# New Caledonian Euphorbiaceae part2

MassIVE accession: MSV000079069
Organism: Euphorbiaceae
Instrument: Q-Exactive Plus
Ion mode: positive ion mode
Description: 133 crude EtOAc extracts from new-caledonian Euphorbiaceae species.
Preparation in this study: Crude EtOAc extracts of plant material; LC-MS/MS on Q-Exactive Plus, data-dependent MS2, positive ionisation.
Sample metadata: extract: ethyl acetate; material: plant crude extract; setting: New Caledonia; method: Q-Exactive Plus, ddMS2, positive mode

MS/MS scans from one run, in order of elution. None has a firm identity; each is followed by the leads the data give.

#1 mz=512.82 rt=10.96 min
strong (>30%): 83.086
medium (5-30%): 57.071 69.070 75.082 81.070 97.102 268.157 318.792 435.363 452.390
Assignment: Small ions: 97.102 C7H13+, 83.086 C6H11+, 81.070 C6H9+, 69.070 C5H9+, 57.071 C4H9+.

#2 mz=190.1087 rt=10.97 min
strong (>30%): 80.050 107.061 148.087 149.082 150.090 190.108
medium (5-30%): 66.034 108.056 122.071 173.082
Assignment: Small ions: 148.087 C8H10N3+, 122.071 C6H8N3+, 108.056 C5H6N3+, 107.061 C6H7N2+.

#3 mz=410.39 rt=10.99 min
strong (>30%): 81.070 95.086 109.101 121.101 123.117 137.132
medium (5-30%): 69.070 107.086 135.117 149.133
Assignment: Small ions: 149.133 C11H17+, 137.132 C10H17+, 123.117 C9H15+, 109.101 C8H13+, 107.086 C8H11+, 95.086 C7H11+, 81.070 C6H9+, 69.070 C5H9+.
